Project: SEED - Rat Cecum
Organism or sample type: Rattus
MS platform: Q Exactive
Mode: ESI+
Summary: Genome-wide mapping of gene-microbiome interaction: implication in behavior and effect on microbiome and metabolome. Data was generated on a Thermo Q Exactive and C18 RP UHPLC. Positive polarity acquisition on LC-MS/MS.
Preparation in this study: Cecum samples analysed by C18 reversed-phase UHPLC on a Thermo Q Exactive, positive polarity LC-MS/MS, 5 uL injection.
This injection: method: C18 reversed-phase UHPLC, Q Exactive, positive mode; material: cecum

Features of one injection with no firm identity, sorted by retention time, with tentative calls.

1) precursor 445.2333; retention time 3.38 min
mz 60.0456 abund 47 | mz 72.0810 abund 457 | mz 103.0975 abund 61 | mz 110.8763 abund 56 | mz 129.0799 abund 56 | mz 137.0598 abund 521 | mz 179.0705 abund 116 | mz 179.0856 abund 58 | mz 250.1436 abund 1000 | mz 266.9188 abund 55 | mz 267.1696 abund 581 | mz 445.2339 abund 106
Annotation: [M+H]+ of C24H32N2O6; best candidate, uncertain: JBIR-94, COc1cc(CCC(=O)NCCCCNC(=O)CCc2ccc(O)c(OC)c2)ccc1O. Class: Phenols.
Chance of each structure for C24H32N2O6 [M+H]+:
- JBIR-94, COc1cc(CCC(=O)NCCCCNC(=O)CCc2ccc(O)c(OC)c2)ccc1O: 69%
- none of these: 31%
Fragment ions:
- 445.2339: C24H33N2O6+ (precursor)
- 267.1696: C14H23N2O3+
- 250.1436: C14H20NO3+
- 179.0856: C14H11+
- 179.0705: C10H11O3+
- 137.0598: C8H9O2+
- 72.0810: C4H10N+

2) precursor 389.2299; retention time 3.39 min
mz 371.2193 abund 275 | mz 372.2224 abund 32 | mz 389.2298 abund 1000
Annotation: [M+Na]+ of C21H34O5; best candidate, uncertain: Arbaprostil, CCCCCC(C)(O)C=CC1C(O)CC(=O)C1CC=CCCCC(=O)O. Class: Fatty Acyls.
Chance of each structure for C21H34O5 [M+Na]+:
- Arbaprostil, CCCCCC(C)(O)C=CC1C(O)CC(=O)C1CC=CCCCC(=O)O: 65%
- Prostaglandin E2 methyl ester, CCCCCC(O)C=CC1C(O)CC(=O)C1CC=CCCCC(=O)OC: 4%
- CCCCCC(O)C=CC1C(CCCCCCC(=O)O)=C(C=O)CC1O: 3%
- none of these: 28%
Fragment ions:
- 389.2298: C21H34NaO5+ (precursor)
- 371.2193: C21H32NaO4+ (loss of H2O)

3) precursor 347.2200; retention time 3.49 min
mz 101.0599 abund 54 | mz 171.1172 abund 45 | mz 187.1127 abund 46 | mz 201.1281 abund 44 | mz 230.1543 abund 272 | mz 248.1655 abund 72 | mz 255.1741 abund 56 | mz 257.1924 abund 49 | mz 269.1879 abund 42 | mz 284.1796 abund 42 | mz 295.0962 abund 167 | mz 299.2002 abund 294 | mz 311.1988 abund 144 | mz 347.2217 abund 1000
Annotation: [M+H]+ of C21H30O4; best candidate, uncertain: Corticosterone, CC12CCC(=O)C=C1CCC1C2C(O)CC2(C)C(C(=O)CO)CCC12.

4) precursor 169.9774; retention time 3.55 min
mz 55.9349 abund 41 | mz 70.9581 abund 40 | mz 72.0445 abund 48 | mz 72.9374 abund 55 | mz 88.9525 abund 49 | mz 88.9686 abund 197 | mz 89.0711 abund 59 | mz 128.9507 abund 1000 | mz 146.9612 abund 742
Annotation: Likely inorganic or metal-containing ion.

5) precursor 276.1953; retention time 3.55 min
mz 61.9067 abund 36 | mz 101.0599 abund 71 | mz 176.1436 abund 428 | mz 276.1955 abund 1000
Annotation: Likely formula C17H25NO2 ([M+H]+, ion C17H26NO2+).
Fragment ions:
- 276.1955: C17H26NO2+ (precursor)
- 176.1436: C12H18N+
- 101.0599: C5H9O2+

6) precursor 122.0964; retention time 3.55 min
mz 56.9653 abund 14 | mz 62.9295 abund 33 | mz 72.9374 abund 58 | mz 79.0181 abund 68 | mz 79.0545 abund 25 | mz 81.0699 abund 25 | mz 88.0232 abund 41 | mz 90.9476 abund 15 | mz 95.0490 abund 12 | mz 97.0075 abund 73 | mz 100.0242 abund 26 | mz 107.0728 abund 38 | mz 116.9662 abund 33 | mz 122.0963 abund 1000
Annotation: The ion is C8H12N+. This scan alone may not settle the call.

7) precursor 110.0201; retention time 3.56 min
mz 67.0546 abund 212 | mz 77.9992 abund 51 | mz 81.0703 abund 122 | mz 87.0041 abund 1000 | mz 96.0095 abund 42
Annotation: Probably not a sample metabolite as such: magnesium adduct ion, MgC2H4N3O+. This scan alone may not settle the call.

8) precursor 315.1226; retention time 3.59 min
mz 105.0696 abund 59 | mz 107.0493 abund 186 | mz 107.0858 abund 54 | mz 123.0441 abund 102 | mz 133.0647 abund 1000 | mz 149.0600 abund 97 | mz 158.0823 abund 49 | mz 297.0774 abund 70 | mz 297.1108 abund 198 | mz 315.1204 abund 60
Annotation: [M+H]+ of C18H18O5; a weak lead is 6-Hydroxyenterolactone, O=C1OCC(Cc2cccc(O)c2)C1Cc1cc(O)ccc1O or something close to it. Class: Furanoid lignans.
Chance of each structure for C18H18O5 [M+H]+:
- 5-Hydroxyenterolactone, O=C1OCC(Cc2cccc(O)c2)C1Cc1cc(O)cc(O)c1: 26%
- 4'-Hydroxyenterolactone, O=C1OCC(Cc2ccc(O)c(O)c2)C1Cc1cccc(O)c1: 10%
- 4-Hydroxyenterolactone, O=C1OCC(Cc2cccc(O)c2)C1Cc1ccc(O)c(O)c1: 8%
- 6'-Hydroxyenterolactone, O=C1OCC(Cc2cc(O)ccc2O)C1Cc1cccc(O)c1: 4%
- 6-Hydroxyenterolactone, O=C1OCC(Cc2cccc(O)c2)C1Cc1cc(O)ccc1O: 4%
- none of these: 48%
Fragment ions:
- 315.1204: C18H19O5+ (precursor)
- 149.0600: C9H9O2+
- 133.0647: C9H9O+
- 123.0441: C7H7O2+
- 107.0858: C8H11+
- 107.0493: C7H7O+
- 105.0696: C8H9+

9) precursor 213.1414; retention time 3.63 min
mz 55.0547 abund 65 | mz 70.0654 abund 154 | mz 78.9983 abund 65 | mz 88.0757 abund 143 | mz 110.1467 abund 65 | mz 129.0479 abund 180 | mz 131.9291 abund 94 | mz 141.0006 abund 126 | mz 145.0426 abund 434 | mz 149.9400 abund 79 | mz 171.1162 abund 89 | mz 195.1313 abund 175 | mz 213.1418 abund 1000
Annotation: Likely inorganic or metal-containing ion. This scan alone may not settle the call.

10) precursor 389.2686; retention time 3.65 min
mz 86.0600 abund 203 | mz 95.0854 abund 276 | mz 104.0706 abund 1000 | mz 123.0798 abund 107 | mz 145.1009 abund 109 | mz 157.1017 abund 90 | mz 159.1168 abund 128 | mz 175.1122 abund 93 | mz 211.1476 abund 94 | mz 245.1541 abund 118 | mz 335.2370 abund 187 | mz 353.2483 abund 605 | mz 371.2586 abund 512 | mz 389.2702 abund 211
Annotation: Ion formula probably C24H37O4+.
Fragment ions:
- 389.2702: C24H37O4+ (precursor)
- 371.2586: C24H35O3+ (loss of H2O)
- 353.2483: C24H33O2+ (loss of 2 H2O)
- 335.2370: C24H31O+ (loss of 3 H2O)
- 245.1541: C16H21O2+
- 211.1476: C16H19+
- 175.1122: C12H15O+
- 159.1168: C12H15+
- 157.1017: C12H13+
- 145.1009: C11H13+
- 123.0798: C8H11O+
- 95.0854: C7H11+

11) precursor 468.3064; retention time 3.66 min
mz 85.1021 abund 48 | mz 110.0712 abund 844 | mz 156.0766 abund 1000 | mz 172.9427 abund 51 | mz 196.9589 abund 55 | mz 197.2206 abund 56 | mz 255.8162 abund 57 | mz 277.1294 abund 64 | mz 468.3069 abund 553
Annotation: Ion formula probably C24H42N3O6+. Class: Carboxylic acids and derivatives.
Chance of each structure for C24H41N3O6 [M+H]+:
- CCCCCCCCC1OOC(CCCCCCCC(=O)NC(Cc2cnc[nH]2)C(=O)O)O1 (in silico): 11%
- none of these: 89%
Fragment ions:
- 468.3069: C24H42N3O6+ (precursor)
- 156.0766: C6H10N3O2+
- 110.0712: C5H8N3+
- 85.1021: C6H13+

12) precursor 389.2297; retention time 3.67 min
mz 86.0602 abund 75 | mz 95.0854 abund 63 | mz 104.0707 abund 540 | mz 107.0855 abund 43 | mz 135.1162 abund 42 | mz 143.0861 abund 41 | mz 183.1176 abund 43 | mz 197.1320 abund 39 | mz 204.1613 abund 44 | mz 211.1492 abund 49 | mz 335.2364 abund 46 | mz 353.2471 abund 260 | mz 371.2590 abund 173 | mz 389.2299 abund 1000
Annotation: Ion formula probably C21H34NaO5+. This scan alone may not settle the call.

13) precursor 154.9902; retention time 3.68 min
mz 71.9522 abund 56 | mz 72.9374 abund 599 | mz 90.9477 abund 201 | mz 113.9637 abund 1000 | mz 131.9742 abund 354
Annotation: Likely inorganic or metal-containing ion.

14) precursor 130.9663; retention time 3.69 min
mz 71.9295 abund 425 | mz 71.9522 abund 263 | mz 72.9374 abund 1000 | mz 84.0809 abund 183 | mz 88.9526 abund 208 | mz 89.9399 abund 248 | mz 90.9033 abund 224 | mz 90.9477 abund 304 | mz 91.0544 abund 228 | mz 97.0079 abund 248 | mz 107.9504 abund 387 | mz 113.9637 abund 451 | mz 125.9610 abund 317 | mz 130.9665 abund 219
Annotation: Likely inorganic or metal-containing ion.

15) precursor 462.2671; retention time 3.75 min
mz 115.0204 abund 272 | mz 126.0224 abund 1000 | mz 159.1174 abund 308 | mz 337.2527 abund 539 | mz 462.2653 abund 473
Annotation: Likely formula C26H39NO4S ([M+H]+, ion C26H40NO4S+). Class: Steroids and steroid derivatives.
Fragment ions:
- 462.2653: C26H40NO4S+ (precursor)
- 337.2527: C24H33O+
- 159.1174: C12H15+
- 126.0224: C2H8NO3S+
- 115.0204: C5H7OS+

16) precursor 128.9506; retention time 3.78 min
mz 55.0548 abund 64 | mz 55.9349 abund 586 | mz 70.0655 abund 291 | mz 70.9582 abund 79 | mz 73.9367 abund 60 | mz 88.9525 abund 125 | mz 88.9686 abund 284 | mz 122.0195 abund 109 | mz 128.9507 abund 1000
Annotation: Likely inorganic or metal-containing ion. This scan alone may not settle the call.

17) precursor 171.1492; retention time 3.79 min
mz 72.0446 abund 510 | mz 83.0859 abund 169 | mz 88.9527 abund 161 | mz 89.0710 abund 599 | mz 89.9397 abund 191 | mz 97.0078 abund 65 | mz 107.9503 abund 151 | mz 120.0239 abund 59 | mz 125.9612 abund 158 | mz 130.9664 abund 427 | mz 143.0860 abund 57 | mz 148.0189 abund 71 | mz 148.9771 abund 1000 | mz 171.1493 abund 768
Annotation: Ion formula probably C9H19N2O+.

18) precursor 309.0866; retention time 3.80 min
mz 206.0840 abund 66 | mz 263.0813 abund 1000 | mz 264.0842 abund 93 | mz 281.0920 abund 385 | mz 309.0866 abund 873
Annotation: Likely Flazin, O=C(O)c1cc2c([nH]c3ccccc32)c(-c2ccc(CO)o2)n1 (C17H12N2O4, [M+H]+).
Chance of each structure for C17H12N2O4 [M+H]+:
- Flazin, O=C(O)c1cc2c([nH]c3ccccc32)c(-c2ccc(CO)o2)n1: 75%
- none of these: 25%
Fragment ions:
- 309.0866: C17H13N2O4+ (precursor)
- 281.0920: C16H13N2O3+ (loss of CO)
- 263.0813: C16H11N2O2+ (loss of CH2O2)

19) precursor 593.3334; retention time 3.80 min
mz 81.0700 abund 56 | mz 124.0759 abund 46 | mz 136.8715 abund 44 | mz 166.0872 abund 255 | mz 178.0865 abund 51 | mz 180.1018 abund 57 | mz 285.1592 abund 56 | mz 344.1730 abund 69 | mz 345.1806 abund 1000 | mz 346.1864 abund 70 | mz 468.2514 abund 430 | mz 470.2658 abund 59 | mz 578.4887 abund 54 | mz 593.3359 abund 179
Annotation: [M+H]+ of C33H44N4O6; best candidate, uncertain: Urobilinogen, CCC1=C(C)C(Cc2[nH]c(Cc3[nH]c(CC4NC(=O)C(C)=C4CC)c(C)c3CCC(=O)O)c(CCC(=O)O)c2C)NC1=O. Class: Tetrapyrroles and derivatives.
Chance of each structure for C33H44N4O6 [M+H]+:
- Urobilinogen, CCC1=C(C)C(Cc2[nH]c(Cc3[nH]c(CC4NC(=O)C(C)=C4CC)c(C)c3CCC(=O)O)c(CCC(=O)O)c2C)NC1=O: 53%
- none of these: 47%
Fragment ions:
- 593.3359: C33H45N4O6+ (precursor)
- 470.2658: C26H36N3O5+
- 468.2514: C28H36O6+•
- 345.1806: C19H25N2O4+
- 285.1592: C17H21N2O2+
- 180.1018: C10H14NO2+
- 178.0865: C10H12NO2+
- 166.0872: C9H12NO2+
- 124.0759: C7H10NO+
- 81.0700: C6H9+

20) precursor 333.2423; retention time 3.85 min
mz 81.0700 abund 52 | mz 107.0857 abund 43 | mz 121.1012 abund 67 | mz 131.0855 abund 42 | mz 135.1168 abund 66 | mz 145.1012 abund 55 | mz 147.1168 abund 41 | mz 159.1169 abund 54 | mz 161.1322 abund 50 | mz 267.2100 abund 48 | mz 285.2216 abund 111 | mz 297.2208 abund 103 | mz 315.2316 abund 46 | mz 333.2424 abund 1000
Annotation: [M+H]+ of C21H32O3; a weak lead is Alfaxalone, CC(=O)C1CCC2C3CCC4CC(O)CCC4(C)C3C(=O)CC12C or something close to it.
Chance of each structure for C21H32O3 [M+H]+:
- Alfaxalone, CC(=O)C1CCC2C3CCC4CC(O)CCC4(C)C3C(=O)CC12C: 47%
- CC(=O)C1CCC2C3CCC4CC(O)CCC4(C)C3C3OC3C12C: 6%
- none of these: 47%
Fragment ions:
- 333.2424: C21H33O3+ (precursor)
- 315.2316: C21H31O2+ (loss of H2O)
- 297.2208: C21H29O+ (loss of 2 H2O)
- 285.2216: C20H29O+ (loss of CH4O2)
- 267.2100: C20H27+ (loss of CH6O3)
- 161.1322: C12H17+
- 159.1169: C12H15+
- 147.1168: C11H15+
- 145.1012: C11H13+
- 135.1168: C10H15+
- 131.0855: C10H11+
- 121.1012: C9H13+
- 107.0857: C8H11+
- 81.0700: C6H9+

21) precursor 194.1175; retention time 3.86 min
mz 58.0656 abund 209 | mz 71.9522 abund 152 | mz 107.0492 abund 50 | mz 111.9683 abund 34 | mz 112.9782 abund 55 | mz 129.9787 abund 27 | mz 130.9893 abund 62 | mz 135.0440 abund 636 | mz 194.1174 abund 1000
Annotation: Likely formula C11H16NO2 ([M]+, ion C11H16NO2+).
Chance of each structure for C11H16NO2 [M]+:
- (4-carboxyphenyl)methyl-trimethylazanium, C[N+](C)(C)Cc1ccc(C(=O)O)cc1: 48%
- (3-carboxyphenyl)methyl-trimethylazanium, C[N+](C)(C)Cc1cccc(C(=O)O)c1: 3%
- none of these: 49%
Fragment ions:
- 194.1174: C11H16NO2+ (precursor)
- 135.0440: C8H7O2+ (loss of C3H9N)
- 107.0492: C7H7O+ (loss of C4H9NO)
- 58.0656: C3H8N+

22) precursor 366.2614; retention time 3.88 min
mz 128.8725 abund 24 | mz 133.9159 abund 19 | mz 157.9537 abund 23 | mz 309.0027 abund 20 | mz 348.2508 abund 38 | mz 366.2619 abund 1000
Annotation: Ion formula probably C19H37NNaO4+.

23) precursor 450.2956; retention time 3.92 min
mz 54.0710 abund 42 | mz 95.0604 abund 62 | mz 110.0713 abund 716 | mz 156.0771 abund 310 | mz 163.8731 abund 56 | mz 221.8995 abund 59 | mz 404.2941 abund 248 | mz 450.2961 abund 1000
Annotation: Likely formula C24H39N3O5 ([M+H]+, ion C24H40N3O5+). Class: Carboxylic acids and derivatives.
Fragment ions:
- 450.2961: C24H40N3O5+ (precursor)
- 156.0771: C6H10N3O2+
- 110.0713: C5H8N3+
- 95.0604: C5H7N2+

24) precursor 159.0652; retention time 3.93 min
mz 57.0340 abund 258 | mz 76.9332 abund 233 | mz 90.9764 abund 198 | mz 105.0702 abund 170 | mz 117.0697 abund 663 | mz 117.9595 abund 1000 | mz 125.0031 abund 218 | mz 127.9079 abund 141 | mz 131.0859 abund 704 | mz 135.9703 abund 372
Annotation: Ion formula probably C7H11O4+. This scan alone may not settle the call.

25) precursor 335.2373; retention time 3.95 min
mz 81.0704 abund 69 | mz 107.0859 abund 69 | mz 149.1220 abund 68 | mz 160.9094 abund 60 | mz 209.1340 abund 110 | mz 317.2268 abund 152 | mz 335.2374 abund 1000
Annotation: The ion is C24H31O+. This scan alone may not settle the call.
Chance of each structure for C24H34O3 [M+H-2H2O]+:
- 3-Oxo-5beta-chola-7,11-dien-24-oic Acid, CC(CCC(=O)O)C1CCC2C3=CCC4CC(=O)CCC4(C)C3C=CC21C: 6%
- CC12CCC(O)CC1=CC(O)C1C2CCC2(C)C(C3=CCCC3)C(=O)CC12: 5%
- none of these: 89%
Fragment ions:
- 335.2374: C24H31O+ (precursor)
- 317.2268: C24H29+ (loss of H2O)
- 107.0859: C8H11+
- 81.0704: C6H9+

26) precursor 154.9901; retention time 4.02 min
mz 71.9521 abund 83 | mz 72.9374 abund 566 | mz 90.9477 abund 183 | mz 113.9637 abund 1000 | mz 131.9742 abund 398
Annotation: Likely inorganic or metal-containing ion.

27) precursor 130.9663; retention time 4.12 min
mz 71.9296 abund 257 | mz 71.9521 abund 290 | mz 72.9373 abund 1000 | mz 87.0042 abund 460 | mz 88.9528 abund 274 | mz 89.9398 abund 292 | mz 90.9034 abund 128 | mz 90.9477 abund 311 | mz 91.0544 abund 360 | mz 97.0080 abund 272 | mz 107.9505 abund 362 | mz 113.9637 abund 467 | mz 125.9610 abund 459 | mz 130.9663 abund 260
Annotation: Likely inorganic or metal-containing ion.

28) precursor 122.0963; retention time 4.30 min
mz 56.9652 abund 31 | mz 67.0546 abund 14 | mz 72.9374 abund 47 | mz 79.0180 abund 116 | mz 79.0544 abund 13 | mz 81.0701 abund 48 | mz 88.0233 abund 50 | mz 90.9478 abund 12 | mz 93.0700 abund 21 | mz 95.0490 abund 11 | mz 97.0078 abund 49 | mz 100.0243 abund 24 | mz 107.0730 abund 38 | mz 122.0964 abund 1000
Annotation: The ion is C8H12N+.

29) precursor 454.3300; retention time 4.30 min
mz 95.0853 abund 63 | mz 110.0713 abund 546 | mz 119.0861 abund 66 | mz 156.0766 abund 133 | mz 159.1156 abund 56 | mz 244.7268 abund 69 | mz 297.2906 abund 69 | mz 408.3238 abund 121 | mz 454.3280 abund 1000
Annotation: Mass differences fit CH2O2 to 408.3238. Small ions: 156.0766 C6H10N3O2+, 119.0861 C9H11+, 110.0713 C5H8N3+, 95.0853 C7H11+. No confident formula. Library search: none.
